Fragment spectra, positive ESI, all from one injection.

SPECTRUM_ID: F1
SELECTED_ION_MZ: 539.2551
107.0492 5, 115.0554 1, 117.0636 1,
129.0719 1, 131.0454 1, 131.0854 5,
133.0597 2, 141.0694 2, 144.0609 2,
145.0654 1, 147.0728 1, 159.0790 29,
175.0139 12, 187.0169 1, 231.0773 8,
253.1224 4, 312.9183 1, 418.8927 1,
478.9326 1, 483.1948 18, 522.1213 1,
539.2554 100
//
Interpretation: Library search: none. Formula: undetermined. By mass alone: 141.0694 C11H9+, 131.0854 C10H11+, 107.0492 C7H7O+. Retention 177 s.

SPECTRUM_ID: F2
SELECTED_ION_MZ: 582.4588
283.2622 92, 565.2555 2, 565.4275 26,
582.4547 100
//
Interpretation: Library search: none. Tentative formulas, best first: C30H64NO9+ (score 0.81, explains 83%). If C30H64NO9+: main product ions: 565.4275 C30H61O9+, 283.2622 C18H35O2+. Retention 169 s.

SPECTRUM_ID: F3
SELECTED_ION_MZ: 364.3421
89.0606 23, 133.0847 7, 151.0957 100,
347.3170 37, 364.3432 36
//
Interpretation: Likely 2-[2-(2-tetradecoxyethoxy)ethoxy]ethanol, CCCCCCCCCCCCCCOCCOCCOCCO or a close isomer (C20H42O4, [M+NH4]+). Class: Organooxygen compounds. Estimated probability 0.72. Retention 165 s.
Peak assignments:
151.0957: C6H15O4+
347.3170: C20H43O4+
364.3432: precursor
Structure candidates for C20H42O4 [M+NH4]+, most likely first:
2-[2-(2-tetradecoxyethoxy)ethoxy]ethanol, CCCCCCCCCCCCCCOCCOCCOCCO, p=0.72
not listed, p=0.28

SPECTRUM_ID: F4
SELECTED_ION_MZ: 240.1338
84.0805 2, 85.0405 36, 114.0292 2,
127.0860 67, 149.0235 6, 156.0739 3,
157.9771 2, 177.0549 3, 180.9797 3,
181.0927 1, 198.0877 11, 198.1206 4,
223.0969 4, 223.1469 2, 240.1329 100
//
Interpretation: Ion formula probably C11H18N3O3+. Estimated probability 0.59. Retention 180 s.
Peak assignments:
85.0405: C3H5N2O+
127.0860: C6H11N2O+
198.0877: C8H12N3O3+
240.1329: precursor

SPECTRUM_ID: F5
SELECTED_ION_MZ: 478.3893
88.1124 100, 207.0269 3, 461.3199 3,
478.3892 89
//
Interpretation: Ion formula probably C29H52NO4+. Estimated probability 0.90. Retention 183 s.
Peak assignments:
88.1124: C5H14N+
478.3892: precursor

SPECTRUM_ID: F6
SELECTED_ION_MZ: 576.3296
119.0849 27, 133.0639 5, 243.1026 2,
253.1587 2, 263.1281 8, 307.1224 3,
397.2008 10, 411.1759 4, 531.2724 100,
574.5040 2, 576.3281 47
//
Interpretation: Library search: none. Tentative formulas, best first: C28H51NO9P+ (score 0.25, explains 90%). Losses from the precursor: C2H7N to 531.2724. By mass alone: 119.0849 C9H11+. Retention 170 s.

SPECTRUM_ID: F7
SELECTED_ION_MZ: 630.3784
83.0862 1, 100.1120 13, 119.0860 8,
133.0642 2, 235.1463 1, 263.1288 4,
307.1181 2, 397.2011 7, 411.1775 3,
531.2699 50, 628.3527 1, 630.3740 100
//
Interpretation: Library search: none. Tentative formulas, best first: C39H52NO6+ (score 0.31, explains 91%). By mass alone: 119.0860 C9H11+, 100.1120 C6H14N+. Retention 171 s.

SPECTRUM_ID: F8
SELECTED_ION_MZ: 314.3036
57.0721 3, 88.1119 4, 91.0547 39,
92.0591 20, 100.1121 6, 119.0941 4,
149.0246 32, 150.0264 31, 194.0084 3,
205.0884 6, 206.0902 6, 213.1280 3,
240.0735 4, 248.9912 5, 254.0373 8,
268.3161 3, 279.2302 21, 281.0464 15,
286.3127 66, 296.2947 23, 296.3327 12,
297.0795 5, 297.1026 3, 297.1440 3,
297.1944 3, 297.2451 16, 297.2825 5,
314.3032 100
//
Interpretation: Likely formula C19H39NO2 ([M+H]+, ion C19H40NO2+). Retention 175 s.

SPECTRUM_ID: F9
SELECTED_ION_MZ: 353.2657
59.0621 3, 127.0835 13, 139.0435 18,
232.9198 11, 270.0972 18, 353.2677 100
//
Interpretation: Composition C19H38NaO4+; not identified further. Another ion of the same compound would help confirm this. Retention 169 s.

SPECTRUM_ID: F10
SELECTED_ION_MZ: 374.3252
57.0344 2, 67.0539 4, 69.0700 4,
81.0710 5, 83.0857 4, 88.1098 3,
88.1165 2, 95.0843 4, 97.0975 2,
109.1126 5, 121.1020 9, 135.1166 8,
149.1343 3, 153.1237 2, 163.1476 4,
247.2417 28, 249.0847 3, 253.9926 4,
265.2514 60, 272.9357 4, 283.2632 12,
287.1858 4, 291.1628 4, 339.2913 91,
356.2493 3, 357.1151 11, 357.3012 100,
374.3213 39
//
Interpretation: Likely the lipid MG 18:1 (C21H40O4, [M+NH4]+). Estimated probability 0.89. Retention 178 s.
Peak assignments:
135.1166: C10H15+
163.1476: C12H19+
247.2417: C18H31+
265.2514: C18H33O+
283.2632: C18H35O2+
357.3012: C21H41O4+
374.3213: precursor

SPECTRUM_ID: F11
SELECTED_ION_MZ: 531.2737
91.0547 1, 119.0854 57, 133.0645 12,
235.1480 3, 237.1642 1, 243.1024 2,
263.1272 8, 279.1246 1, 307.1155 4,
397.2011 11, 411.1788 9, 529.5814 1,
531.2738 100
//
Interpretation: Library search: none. Tentative formulas, best first: C33H39O6+ (score 0.27, explains 94%). By mass alone: 119.0854 C9H11+. Retention 170 s.

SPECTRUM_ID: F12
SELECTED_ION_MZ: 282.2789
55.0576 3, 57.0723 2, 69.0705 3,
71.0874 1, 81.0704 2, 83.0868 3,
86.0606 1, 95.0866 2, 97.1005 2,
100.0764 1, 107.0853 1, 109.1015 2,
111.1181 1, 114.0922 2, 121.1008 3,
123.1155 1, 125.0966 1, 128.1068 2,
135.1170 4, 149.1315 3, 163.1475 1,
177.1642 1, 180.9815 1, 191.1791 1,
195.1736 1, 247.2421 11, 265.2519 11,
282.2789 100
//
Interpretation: A weak lead: FA 18:1 amide, C18H35NO, [M+H]+. Estimated probability 0.57. Retention 164 s.
Peak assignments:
69.0705: C5H9+
81.0704: C6H9+
86.0606: C4H8NO+
97.1005: C7H13+
100.0764: C5H10NO+
107.0853: C8H11+
109.1015: C8H13+
121.1008: C9H13+
123.1155: C9H15+
125.0966: C8H13O+
128.1068: C7H14NO+
135.1170: C10H15+
149.1315: C11H17+
195.1736: C13H23O+
247.2421: C18H31+
265.2519: C18H33O+
282.2789: precursor

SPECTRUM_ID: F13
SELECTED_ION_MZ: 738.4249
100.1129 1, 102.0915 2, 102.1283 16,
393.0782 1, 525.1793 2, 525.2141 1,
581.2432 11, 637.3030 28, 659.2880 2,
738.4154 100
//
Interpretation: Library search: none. Tentative formulas, best first: C35H64NO15+ (score 0.25, explains 87%). By mass alone: 102.1283 C6H16N+, 102.0915 C5H12NO+. Retention 160 s.

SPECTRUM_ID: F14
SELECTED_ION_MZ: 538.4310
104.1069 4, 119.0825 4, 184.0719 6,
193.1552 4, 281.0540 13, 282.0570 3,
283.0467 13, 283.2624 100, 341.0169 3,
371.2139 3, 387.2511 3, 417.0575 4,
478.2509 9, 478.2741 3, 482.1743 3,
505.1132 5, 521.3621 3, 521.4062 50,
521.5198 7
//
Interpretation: Ion formula probably C28H60NO8+. The call may need more than this one scan. Estimated probability 0.53. Retention 176 s.
Peak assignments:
283.2624: C18H35O2+
521.4062: C28H57O8+
Structure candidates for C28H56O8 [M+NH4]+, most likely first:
CCCCCCCCCCCCCCCCOCCOCCOCCOCCOCCOCC(=O)O, p=0.12
not listed, p=0.88

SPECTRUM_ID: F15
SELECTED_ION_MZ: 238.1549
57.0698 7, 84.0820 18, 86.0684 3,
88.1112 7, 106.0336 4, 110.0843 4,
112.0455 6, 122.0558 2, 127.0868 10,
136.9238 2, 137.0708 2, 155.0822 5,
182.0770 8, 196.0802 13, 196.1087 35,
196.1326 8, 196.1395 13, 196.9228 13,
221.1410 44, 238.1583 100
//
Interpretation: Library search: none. Formula: undetermined. By mass alone: 127.0868 C6H11N2O+, 88.1112 C5H14N+, 57.0698 C4H9+. Retention 182 s.

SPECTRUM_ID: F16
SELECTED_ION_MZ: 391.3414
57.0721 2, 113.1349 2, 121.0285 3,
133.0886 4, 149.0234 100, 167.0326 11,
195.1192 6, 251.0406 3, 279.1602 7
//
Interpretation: Composition C22H47O5+; not identified further. Another ion of the same compound would help confirm this. Retention 157 s.

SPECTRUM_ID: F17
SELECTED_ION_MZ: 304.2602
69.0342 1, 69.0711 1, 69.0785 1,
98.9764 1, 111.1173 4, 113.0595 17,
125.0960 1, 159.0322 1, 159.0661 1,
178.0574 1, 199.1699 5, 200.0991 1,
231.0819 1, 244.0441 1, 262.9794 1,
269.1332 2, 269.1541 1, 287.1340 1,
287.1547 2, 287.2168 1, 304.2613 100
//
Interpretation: Composition C18H35NNaO+; not identified further. Another ion of the same compound would help confirm this. Retention 163 s.

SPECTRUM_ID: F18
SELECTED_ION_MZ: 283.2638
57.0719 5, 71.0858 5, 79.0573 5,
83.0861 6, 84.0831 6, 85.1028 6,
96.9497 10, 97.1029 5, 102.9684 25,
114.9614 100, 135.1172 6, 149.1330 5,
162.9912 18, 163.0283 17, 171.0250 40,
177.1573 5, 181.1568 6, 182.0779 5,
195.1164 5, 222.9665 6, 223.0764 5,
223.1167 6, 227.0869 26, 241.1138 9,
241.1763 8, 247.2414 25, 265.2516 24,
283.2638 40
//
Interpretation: Composition C18H35O2+; not identified further. Some main peaks are unassigned, so the spectrum may be mixed. Retention 185 s.

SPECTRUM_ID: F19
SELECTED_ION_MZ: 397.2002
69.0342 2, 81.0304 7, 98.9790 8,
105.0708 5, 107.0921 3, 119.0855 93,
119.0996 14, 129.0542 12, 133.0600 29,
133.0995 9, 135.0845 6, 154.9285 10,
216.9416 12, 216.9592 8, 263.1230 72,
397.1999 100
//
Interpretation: Ion formula probably C24H29O5+. The call may need more than this one scan. Retention 170 s.

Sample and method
Organism listed for the study: Homo sapiens
Project: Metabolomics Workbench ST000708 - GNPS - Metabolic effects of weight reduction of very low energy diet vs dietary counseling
